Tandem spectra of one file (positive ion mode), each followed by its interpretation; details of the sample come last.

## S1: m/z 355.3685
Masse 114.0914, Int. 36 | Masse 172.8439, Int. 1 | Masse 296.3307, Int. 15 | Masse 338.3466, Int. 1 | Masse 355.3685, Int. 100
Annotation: Likely CCCCCCCCCCCCCCCCNCCCCNC(C)=O or a close isomer (C22H46N2O, [M+H]+). (p = 0.80). RT 16.3 min.
Annotated peaks: m/z 114.0914 C6H12NO+; m/z 296.3307 C20H42N+ (C2H5NO lost); m/z 355.3685 precursor
Ranked candidates for C22H46N2O [M+H]+: CCCCCCCCCCCCCCCCNCCCCNC(C)=O: 0.80; something else: 0.20

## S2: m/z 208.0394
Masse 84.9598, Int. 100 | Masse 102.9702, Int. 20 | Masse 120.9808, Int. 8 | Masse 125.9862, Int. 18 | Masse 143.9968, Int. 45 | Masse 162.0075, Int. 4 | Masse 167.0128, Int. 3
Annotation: Likely calcium adduct ion: CaC7H10N3O2+. (p = 0.80). RT 16.4 min.

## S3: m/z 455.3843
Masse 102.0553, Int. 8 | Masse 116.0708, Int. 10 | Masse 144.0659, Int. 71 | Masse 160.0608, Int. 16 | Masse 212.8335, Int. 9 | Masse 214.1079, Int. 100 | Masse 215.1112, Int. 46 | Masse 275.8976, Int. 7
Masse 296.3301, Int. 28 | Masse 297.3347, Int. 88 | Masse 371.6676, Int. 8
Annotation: Best ion formula, uncertain: C26H51N2O4+. (p = 0.51). RT 16.4 min.
Annotated peaks: m/z 102.0553 C4H8NO2+; m/z 116.0708 C5H10NO2+; m/z 144.0659 C6H10NO3+; m/z 160.0608 C6H10NO4+; m/z 214.1079 C10H16NO4+; m/z 296.3301 C20H42N+
Ranked candidates for C26H50N2O4 [M+H]+: 2-[4-(icosanoylamino)butanoylamino]acetic acid, CCCCCCCCCCCCCCCCCCCC(=O)NCCCC(=O)NCC(=O)O: 0.26; something else: 0.74

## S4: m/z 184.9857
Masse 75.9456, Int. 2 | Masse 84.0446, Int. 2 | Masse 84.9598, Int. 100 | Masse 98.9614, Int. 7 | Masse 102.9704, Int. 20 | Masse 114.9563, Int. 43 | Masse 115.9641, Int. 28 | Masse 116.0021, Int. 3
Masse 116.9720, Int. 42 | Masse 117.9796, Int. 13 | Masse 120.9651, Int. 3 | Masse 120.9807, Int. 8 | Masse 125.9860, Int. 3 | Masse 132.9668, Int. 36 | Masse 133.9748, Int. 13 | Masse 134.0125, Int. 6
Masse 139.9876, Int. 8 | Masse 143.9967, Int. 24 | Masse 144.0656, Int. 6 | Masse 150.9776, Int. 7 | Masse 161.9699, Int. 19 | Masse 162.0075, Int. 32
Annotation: Likely inorganic or metal-containing ion. (p = 0.80). RT 16.4 min.

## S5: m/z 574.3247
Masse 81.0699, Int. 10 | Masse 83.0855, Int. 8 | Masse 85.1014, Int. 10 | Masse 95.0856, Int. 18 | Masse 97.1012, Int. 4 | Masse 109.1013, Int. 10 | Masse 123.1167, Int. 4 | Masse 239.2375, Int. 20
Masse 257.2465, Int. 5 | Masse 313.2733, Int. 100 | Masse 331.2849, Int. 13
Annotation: C25H52NO11S+; most likely C25H48O11S as [M+NH4]+. No structure assigned. (p = 0.84). RT 16.4 min.
Annotated peaks: m/z 81.0699 C6H9+; m/z 83.0855 C6H11+; m/z 85.1014 C6H13+; m/z 95.0856 C7H11+; m/z 97.1012 C7H13+; m/z 109.1013 C8H13+; m/z 123.1167 C9H15+; m/z 239.2375 C16H31O+; m/z 257.2465 C16H33O2+; m/z 313.2733 C19H37O3+; m/z 331.2849 C19H39O4+

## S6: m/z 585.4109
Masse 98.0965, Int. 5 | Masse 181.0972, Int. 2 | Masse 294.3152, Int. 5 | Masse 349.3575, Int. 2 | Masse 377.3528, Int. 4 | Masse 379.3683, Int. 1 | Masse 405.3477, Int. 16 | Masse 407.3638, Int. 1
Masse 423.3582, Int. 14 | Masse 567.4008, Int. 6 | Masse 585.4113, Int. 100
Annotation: Neutral losses: H2O to 567.4008, C6H10O5 to 423.3582, C6H12O6 to 405.3477. Formula candidates: C31H57N2O8+ 0.81. If right, neutral C31H56N2O8, [M+H]+. If C31H57N2O8+: peaks explained: 567.4008 C31H55N2O7+, 423.3582 C25H47N2O3+, 407.3638 C25H47N2O2+, 405.3477 C25H45N2O2+, 379.3683 C24H47N2O+, 377.3528 C24H45N2O+, 349.3575 C23H45N2+, 294.3152 C20H40N+, 181.0972 C9H13N2O2+, 98.0965 C6H12N+. RT 16.5 min.

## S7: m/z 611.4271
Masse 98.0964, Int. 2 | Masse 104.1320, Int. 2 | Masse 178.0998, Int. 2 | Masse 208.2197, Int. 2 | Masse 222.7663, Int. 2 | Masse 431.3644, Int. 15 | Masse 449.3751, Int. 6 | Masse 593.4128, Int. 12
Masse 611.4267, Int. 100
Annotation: Neutral losses: C6H10O5 to 449.3751, C6H12O6 to 431.3644. Formula candidates: C33H59N2O8+ 0.70. If right, neutral C33H58N2O8, [M+H]+. If C33H59N2O8+: fragments: 593.4128 C33H57N2O7+, 449.3751 C27H49N2O3+, 431.3644 C27H47N2O2+, 98.0964 C6H12N+. RT 16.5 min.

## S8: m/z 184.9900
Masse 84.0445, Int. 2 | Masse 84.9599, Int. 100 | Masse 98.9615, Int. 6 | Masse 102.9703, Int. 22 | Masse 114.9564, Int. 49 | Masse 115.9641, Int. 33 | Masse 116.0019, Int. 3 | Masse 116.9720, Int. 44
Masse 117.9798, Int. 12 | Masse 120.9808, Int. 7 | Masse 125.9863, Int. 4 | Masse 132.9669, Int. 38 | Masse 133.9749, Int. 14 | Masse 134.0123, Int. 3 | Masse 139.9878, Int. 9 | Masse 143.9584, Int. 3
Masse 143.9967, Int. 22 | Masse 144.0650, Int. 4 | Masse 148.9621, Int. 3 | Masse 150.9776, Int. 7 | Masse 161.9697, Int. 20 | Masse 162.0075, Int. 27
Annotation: Likely inorganic or metal-containing ion. (p = 0.80). RT 16.5 min.

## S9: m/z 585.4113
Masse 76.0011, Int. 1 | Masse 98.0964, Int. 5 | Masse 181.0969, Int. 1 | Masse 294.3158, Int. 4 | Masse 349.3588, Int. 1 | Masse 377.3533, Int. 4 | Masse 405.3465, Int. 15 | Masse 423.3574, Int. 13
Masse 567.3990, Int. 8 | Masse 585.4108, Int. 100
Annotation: Neutral losses: H2O to 567.3990, C6H10O5 to 423.3574, C6H12O6 to 405.3465. Formula candidates: C31H57N2O8+ 0.84. If right, neutral C31H56N2O8, [M+H]+. If C31H57N2O8+: fragment formulas: 567.3990 C31H55N2O7+, 423.3574 C25H47N2O3+, 405.3465 C25H45N2O2+, 377.3533 C24H45N2O+, 349.3588 C23H45N2+, 294.3158 C20H40N+, 181.0969 C9H13N2O2+, 98.0964 C6H12N+. RT 16.5 min.

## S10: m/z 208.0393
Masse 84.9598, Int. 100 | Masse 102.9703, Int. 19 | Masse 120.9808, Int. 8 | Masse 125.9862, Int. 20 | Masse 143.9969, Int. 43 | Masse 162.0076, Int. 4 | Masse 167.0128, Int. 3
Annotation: Likely calcium adduct ion: CaC7H10N3O2+. (p = 0.80). RT 16.5 min.

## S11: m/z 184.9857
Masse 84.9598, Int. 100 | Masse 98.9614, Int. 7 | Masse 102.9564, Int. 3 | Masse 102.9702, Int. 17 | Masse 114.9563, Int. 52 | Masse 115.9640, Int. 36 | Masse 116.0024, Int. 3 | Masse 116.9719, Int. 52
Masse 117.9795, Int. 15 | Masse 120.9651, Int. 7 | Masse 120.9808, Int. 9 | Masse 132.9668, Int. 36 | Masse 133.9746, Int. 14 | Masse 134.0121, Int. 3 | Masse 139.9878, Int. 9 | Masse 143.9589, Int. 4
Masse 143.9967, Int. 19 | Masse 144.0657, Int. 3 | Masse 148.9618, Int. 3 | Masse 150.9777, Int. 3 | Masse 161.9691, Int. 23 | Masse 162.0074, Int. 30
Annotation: Likely inorganic or metal-containing ion. (p = 0.80). RT 16.6 min.

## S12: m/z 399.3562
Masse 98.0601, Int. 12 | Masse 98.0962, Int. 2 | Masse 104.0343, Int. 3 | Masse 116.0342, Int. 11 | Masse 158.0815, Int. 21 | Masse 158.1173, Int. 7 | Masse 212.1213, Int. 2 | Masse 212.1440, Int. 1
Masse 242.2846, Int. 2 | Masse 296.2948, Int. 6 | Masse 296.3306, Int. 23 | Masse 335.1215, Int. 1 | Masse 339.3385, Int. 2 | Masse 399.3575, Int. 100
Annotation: Best ion formula, uncertain: C23H47N2O3+. (p = 0.61). RT 16.6 min.
Annotated peaks: m/z 98.0601 C5H8NO+; m/z 98.0962 C6H12N+; m/z 104.0343 C3H6NO3+; m/z 116.0342 C4H6NO3+; m/z 158.0815 C7H12NO3+; m/z 158.1173 C8H16NO2+; m/z 242.2846 C16H36N+; m/z 296.2948 C19H38NO+; m/z 296.3306 C20H42N+; m/z 339.3385 C21H43N2O+ (C2H4O2 lost); m/z 399.3575 precursor

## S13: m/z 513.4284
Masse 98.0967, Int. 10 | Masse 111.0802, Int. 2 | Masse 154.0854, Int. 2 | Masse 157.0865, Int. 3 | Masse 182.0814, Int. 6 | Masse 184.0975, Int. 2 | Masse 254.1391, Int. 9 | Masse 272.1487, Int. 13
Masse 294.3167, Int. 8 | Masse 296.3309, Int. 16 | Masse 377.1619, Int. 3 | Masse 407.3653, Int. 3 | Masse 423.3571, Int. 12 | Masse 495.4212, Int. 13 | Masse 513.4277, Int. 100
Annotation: C29H57N2O5+; most likely C29H56N2O5 as [M+H]+. No structure assigned. (p = 0.86). RT 16.6 min.
Annotated peaks: m/z 98.0967 C6H12N+; m/z 111.0802 C7H11O+; m/z 154.0854 C8H12NO2+; m/z 157.0865 C8H13O3+; m/z 182.0814 C9H12NO3+; m/z 184.0975 C9H14NO3+; m/z 254.1391 C13H20NO4+; m/z 272.1487 C13H22NO5+; m/z 294.3167 C20H40N+; m/z 296.3309 C20H42N+; m/z 407.3653 C25H47N2O2+; m/z 423.3571 C25H47N2O3+ (C4H10O2 lost); m/z 513.4277 precursor

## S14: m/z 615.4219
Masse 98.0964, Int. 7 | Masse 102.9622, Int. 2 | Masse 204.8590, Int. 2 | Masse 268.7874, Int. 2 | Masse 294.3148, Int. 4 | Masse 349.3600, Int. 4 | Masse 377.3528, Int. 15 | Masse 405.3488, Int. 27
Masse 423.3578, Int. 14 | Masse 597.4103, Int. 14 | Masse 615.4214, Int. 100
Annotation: Neutral losses: H2O to 597.4103. Formula candidates: C32H59N2O9+ 0.55. If right, neutral C32H58N2O9, [M+H]+. If C32H59N2O9+: peaks explained: 597.4103 C32H57N2O8+, 423.3578 C25H47N2O3+, 405.3488 C25H45N2O2+, 377.3528 C24H45N2O+, 294.3148 C20H40N+, 98.0964 C6H12N+. RT 16.6 min.

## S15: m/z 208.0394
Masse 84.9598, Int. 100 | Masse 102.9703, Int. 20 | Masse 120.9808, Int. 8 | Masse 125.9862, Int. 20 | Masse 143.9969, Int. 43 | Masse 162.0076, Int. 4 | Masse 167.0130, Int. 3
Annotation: Likely calcium adduct ion: CaC7H10N3O2+. (p = 0.80). RT 16.6 min.

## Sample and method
Sample origin: Serratia plymuthica
MS platform: Q-Exactive
Preparation in this study: Extracts from PDA agar plates; untargeted LC-MS/MS on a Q-Exactive.
Study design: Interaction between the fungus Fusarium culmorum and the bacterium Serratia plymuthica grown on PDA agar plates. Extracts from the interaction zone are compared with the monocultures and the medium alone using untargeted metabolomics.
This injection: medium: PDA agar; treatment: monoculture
Title: Fusarium - Serratia Interaction
MassIVE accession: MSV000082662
